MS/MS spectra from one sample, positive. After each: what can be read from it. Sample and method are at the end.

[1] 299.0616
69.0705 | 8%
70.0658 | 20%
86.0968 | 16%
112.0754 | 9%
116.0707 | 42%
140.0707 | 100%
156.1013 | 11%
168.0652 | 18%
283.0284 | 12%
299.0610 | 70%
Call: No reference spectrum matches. Candidate ion formulas, none certain: C13H16ClN2O2S+ (46% of fragment height). Low-mass fragments fit 112.0754 C6H10NO+, 86.0968 C5H12N+. RT = 386 s

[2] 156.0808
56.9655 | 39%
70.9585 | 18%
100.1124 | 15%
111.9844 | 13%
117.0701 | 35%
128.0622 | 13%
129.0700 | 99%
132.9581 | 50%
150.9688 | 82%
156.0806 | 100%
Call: Ion formula probably C11H10N+. RT = 428 s

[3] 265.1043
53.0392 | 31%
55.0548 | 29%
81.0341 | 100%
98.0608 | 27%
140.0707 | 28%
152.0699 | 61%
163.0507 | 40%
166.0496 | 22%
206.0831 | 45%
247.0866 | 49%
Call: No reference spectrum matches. No formula scored well. Low-mass fragments fit 140.0707 C7H10NO2+, 81.0341 C5H5O+. RT = 397 s

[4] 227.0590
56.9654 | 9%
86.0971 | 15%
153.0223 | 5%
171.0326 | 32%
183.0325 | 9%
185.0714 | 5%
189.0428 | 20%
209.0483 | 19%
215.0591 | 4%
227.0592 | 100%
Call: Reads as metal adduct ion. Confidence 0.97. RT = 376 s

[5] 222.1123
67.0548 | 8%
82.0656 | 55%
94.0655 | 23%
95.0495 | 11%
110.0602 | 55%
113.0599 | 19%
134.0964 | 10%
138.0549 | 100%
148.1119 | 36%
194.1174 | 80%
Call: Likely formula C12H15NO3 ([M+H]+, ion C12H16NO3+). This scan alone may not settle the call. Confidence 0.75. RT = 418 s.
Peak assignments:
  194.1174 = C11H16NO2+ (loss of CO)
  148.1119 = C10H14N+ (loss of C2H2O3)
  138.0549 = C7H8NO2+ (loss of C5H8O)
  134.0964 = C9H12N+ (loss of C3H4O3)
  113.0599 = C6H9O2+
  110.0602 = C6H8NO+
  95.0495 = C6H7O+
  94.0655 = C6H8N+
  82.0656 = C5H8N+
  67.0548 = C5H7+
Candidates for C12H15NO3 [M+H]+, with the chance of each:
  37% CCC(C)C1C(=O)OCc2ccc(C=O)n21
  3% Cc1ccc(C=O)n1C1C(=O)OC(C)C1C (in silico)
  60% something else

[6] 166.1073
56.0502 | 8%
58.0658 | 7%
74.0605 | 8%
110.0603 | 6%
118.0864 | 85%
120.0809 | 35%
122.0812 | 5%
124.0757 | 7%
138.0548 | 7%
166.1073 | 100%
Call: [M+H]+ of C6H15NO4; best candidate, uncertain: 2-hydroxy-N,N-bis(2-hydroxyethyl)ethanamine oxide, [O-][N+](CCO)(CCO)CCO. Confidence 0.61. RT = 421 s.
Peak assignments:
  166.1073 = precursor
  122.0812 = C4H12NO3+ (loss of C2H4O)
  118.0864 = C5H12NO2+ (loss of CH4O2)
  74.0605 = C3H8NO+ (loss of C3H8O3)
  58.0658 = C3H8N+
  56.0502 = C3H6N+
Candidates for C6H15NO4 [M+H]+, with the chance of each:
  61% 2-hydroxy-N,N-bis(2-hydroxyethyl)ethanamine oxide, [O-][N+](CCO)(CCO)CCO
  39% something else

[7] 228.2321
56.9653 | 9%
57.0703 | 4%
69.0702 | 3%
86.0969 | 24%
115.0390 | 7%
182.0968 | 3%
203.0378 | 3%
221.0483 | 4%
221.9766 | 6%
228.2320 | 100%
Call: Likely formula C14H29NO ([M+H]+, ion C14H30NO+). RT = 425 s

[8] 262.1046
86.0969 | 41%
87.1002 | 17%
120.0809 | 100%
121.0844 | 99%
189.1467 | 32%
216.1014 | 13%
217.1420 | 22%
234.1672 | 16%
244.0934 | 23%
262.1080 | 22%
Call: Likely formula C12H17NO4 ([M+Na]+, ion C12H17NNaO4+). RT = 414 s

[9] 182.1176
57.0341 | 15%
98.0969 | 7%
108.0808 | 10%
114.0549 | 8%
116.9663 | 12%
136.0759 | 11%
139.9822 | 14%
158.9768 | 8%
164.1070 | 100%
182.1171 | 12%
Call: Likely formula C10H15NO2 ([M+H]+, ion C10H16NO2+). Confidence 0.72. RT = 401 s.
Peak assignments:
  182.1171 = precursor
  164.1070 = C10H14NO+ (loss of H2O)
  136.0759 = C8H10NO+ (loss of C2H6O)
  114.0549 = C5H8NO2+ (loss of C5H8)
  108.0808 = C7H10N+ (loss of C3H6O2)
  98.0969 = C6H12N+ (loss of C4H4O2)
  57.0341 = C3H5O+
Candidates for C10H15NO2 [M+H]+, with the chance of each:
  14% Etilefrine, CCNCC(O)c1cccc(O)c1
  86% something else

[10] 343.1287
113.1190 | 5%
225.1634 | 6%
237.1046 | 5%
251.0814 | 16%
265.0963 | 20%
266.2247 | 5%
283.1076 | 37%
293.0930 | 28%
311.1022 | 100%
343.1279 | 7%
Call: Likely formula C18H18N2O5 ([M+H]+, ion C18H19N2O5+). Confidence 0.89. RT = 402 s.
Peak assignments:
  343.1279 = precursor
  311.1022 = C17H15N2O4+ (loss of CH4O)
  293.0930 = C17H13N2O3+ (loss of CH6O2)
  283.1076 = C16H15N2O3+ (loss of C2H4O2)
  251.0814 = C15H11N2O2+ (loss of C3H8O3)

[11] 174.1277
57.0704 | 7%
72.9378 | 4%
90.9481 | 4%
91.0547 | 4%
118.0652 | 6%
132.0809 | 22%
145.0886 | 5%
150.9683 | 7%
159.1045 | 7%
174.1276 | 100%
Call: Likely 2,2,4-Trimethyl-1,2-dihydroquinoline, CC1=CC(C)(C)Nc2ccccc21 (C12H15N, [M+H]+). This scan alone may not settle the call. Confidence 0.77. RT = 393 s.
Peak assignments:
  174.1276 = precursor
  159.1045 = C11H13N+•
  145.0886 = C10H11N+•
  132.0809 = C9H10N+ (loss of C3H6)
  118.0652 = C8H8N+ (loss of C4H8)
  91.0547 = C7H7+ (loss of C5H9N)
  57.0704 = C4H9+
Candidates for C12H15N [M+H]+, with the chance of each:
  77% 2,2,4-Trimethyl-1,2-dihydroquinoline, CC1=CC(C)(C)Nc2ccccc21
  23% something else

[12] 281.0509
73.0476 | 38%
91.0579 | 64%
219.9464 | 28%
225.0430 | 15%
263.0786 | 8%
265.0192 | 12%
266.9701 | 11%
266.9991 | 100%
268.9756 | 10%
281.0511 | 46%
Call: Reads as siloxane background ion. Confidence 0.95. RT = 419 s

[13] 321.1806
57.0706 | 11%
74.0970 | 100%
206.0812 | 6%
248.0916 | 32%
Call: Likely formula C17H24N2O4 ([M+H]+, ion C17H25N2O4+). Confidence 0.84. RT = 411 s.
Peak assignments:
  248.0916 = C13H14NO4+ (loss of C4H11N)
  206.0812 = C11H12NO3+
  74.0970 = C4H12N+
  57.0706 = C4H9+

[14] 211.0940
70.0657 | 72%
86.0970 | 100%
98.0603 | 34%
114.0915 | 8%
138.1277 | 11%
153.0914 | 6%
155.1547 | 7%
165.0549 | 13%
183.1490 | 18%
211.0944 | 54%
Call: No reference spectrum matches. No formula scored well. RT = 377 s

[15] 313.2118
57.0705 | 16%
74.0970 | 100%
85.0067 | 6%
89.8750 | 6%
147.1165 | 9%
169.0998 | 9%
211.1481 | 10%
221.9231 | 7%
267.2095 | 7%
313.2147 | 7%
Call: Ion formula probably C16H29N2O4+. Confidence 0.51. RT = 420 s.
Peak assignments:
  313.2147 = precursor
  147.1165 = C11H15+
  74.0970 = C4H12N+
  57.0705 = C4H9+

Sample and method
Source: Botrytis cinerea
MS platform: Q Exactive HF
Study design: Native metabolomics of exometabolomes from Bacillus subtilis, Botrytis cinerea and their co-culture, probed with Bacillus extracellular matrix proteins. The design compares the co-culture with each monoculture to study antagonism.
Method: native metabolomics, Q Exactive HF
Treatment: monoculture
Dataset: 20220712- Native metabolomics
Tags: Interaction, soil, antagonism
